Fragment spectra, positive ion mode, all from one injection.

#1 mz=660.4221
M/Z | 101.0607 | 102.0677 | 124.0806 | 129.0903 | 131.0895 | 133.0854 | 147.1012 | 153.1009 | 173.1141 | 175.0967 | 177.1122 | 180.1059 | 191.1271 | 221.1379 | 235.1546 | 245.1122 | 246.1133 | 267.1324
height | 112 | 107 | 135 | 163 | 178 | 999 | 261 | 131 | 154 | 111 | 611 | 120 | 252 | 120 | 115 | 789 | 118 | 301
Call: Unassigned. tR 411 s.

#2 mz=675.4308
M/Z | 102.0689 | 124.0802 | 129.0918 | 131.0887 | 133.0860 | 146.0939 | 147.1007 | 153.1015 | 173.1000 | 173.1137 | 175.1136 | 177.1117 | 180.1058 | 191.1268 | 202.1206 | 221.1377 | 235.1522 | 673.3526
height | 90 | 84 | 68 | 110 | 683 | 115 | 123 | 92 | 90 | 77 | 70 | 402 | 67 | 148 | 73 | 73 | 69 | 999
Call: Small ions: 133.0860 C6H13O3+, 129.0918 C7H13O2+. Often a marker: 133.0860 (polyethylene glycol unit); isomers are possible. tR 412 s.

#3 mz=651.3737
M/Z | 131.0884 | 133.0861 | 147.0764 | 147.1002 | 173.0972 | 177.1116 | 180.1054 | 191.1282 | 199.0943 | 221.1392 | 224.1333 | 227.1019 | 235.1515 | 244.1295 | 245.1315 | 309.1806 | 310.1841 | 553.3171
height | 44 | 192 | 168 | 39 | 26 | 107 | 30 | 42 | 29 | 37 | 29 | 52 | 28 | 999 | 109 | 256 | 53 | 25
assignment | - | - | C5H11N2O3+ | - | - | - | - | - | - | - | - | C10H15N2O4+ | - | C10H18N3O4+ | - | C16H25N2O4+ | - | -
Call: Tentative composition C31H51N6O9+. This ion alone may not settle the call. tR 413 s.

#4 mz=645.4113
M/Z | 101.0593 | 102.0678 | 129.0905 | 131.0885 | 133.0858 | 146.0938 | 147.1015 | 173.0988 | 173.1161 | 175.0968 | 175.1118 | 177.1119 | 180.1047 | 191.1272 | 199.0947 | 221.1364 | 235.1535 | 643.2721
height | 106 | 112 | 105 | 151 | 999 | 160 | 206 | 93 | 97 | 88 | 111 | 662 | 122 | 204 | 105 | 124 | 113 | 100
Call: Small ions: 147.1015 C7H15O3+, 133.0858 C6H13O3+. Often a marker: 133.0858 (polyethylene glycol unit); isomers are possible. tR 413 s.

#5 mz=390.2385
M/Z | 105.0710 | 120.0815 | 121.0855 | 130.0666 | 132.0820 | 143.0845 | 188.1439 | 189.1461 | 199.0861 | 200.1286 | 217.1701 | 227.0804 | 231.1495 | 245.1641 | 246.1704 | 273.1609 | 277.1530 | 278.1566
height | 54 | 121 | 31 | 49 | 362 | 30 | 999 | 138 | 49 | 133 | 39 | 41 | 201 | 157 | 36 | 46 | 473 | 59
assignment | - | C8H10N+ | - | - | - | - | C13H18N+ | - | C12H11N2O+ | C10H18NO3+ | - | - | C14H19N2O+ | C15H21N2O+ | - | C16H21N2O2+ | - | -
Call: Tentative composition C21H32N3O4+. tR 415 s.

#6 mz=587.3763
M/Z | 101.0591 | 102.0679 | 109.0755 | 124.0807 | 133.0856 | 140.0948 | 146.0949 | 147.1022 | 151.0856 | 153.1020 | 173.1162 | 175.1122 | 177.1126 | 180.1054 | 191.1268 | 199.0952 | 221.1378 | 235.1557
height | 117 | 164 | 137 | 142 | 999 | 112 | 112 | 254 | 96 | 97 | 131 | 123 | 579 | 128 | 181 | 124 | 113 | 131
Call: Ranked ion formulas (unconfirmed): C27H51N6O8+ (83% of fragment height). Small ions: 147.1022 C7H15O3+, 109.0755 C6H9N2+. tR 416 s.

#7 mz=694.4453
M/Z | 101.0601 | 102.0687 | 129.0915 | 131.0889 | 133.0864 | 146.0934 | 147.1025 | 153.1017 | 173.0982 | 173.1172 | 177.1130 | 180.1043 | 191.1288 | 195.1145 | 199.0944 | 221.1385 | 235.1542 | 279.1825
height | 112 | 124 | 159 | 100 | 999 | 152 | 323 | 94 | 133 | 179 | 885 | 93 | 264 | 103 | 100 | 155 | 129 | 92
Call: Small ions: 173.1172 C9H17O3+, 133.0864 C6H13O3+, 129.0915 C7H13O2+, 101.0601 C5H9O2+. Often a marker: 133.0864 (polyethylene glycol unit); isomers are possible. tR 419 s.

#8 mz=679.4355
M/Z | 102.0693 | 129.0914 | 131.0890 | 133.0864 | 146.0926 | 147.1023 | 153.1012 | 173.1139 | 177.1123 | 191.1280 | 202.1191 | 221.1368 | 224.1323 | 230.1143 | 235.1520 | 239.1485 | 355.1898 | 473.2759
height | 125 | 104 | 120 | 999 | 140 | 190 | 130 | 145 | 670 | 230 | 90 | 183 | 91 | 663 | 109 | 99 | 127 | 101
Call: Small ions: 147.1023 C7H15O3+, 133.0864 C6H13O3+, 129.0914 C7H13O2+. Often a marker: 133.0864 (polyethylene glycol unit); isomers are possible. tR 420 s.

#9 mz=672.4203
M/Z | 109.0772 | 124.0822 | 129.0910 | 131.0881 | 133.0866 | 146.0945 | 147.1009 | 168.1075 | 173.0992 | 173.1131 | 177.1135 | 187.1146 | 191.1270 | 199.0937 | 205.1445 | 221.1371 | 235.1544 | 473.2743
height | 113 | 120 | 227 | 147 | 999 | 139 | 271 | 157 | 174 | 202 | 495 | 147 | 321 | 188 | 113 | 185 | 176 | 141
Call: Small ions: 133.0866 C6H13O3+, 129.0910 C7H13O2+. Often a marker: 133.0866 (polyethylene glycol unit); isomers are possible. tR 423 s.

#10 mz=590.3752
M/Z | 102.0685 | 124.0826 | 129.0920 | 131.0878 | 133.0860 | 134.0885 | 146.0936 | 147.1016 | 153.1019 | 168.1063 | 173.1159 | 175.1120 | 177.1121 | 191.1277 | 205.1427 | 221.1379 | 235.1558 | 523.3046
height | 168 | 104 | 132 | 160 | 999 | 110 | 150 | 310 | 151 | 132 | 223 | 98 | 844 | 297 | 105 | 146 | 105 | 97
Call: Small ions: 147.1016 C7H15O3+, 133.0860 C6H13O3+. Often a marker: 133.0860 (polyethylene glycol unit); isomers are possible. tR 425 s.

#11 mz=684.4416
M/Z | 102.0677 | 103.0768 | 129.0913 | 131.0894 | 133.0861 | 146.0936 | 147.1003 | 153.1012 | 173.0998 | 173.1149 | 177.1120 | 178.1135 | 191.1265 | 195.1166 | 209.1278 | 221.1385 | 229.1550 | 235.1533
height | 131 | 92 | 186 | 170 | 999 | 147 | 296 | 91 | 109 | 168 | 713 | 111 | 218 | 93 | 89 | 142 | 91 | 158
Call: Small ions: 133.0861 C6H13O3+, 129.0913 C7H13O2+. Often a marker: 133.0861 (polyethylene glycol unit); isomers are possible. tR 429 s.

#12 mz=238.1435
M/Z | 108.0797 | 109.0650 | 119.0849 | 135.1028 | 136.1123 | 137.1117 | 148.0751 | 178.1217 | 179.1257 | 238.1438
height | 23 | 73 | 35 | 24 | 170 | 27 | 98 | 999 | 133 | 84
assignment | - | C7H9O+ | - | - | C9H14N+ | - | C9H10NO+ (loss of C4H10O2) | C11H16NO+ (loss of C2H4O2) | - | C13H20NO3+ precursor
Call: Ion C13H20NO3+, likely [M+H]+ of C13H19NO3; structure open. A better scan would help confirm this. tR 432 s.

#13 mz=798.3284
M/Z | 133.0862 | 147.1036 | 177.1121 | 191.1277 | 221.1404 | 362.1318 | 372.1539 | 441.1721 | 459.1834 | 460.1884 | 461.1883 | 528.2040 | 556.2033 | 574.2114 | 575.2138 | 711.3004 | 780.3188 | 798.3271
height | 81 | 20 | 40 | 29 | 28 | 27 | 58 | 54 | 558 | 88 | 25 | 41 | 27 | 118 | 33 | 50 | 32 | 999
assignment | C6H13O3+ | - | C8H17O4+ | C9H19O4+ | C11H17N4O+ | - | - | - | - | - | - | - | - | - | - | C34H43N6O11+ (loss of CH6NNaO2) | C35H47N7NaO12+ (loss of H2O) | C35H49N7NaO13+ precursor
Call: Ion C35H49N7NaO13+, likely [M+Na]+ of C35H49N7O13; structure open. Class: Polypeptides. This ion alone may not settle the call. tR 434 s.

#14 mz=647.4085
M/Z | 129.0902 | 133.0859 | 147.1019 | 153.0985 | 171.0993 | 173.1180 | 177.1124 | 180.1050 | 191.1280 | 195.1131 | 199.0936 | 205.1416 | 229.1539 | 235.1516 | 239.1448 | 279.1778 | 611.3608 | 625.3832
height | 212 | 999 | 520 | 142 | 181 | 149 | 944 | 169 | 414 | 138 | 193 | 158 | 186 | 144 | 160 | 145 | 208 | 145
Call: Small ions: 173.1180 C9H17O3+, 147.1019 C7H15O3+, 133.0859 C6H13O3+. Often a marker: 133.0859 (polyethylene glycol unit); isomers are possible. tR 434 s.

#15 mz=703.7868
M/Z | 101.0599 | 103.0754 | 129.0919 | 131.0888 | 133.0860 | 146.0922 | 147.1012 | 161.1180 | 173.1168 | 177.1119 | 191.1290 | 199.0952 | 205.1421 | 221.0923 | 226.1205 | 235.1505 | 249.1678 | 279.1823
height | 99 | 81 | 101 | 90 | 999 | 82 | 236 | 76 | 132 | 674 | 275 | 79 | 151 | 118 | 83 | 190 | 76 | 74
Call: Small ions: 161.1180 C8H17O3+, 146.0922 C5H12N3O2+, 133.0860 C6H13O3+, 103.0754 C5H11O2+, 101.0599 C5H9O2+. Often a marker: 133.0860 (polyethylene glycol unit); isomers are possible. tR 438 s.

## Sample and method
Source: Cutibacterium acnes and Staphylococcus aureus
Acquired on: maXis
This injection: treatment: coculture; strain: KPA171202 and JE2; setting: anaerobic; material: culture XAD16 extract; extract: methanol-water (4:1); method: C18 reversed phase, maXis Q-TOF, ESI positive; medium: BHI with XAD16
Title: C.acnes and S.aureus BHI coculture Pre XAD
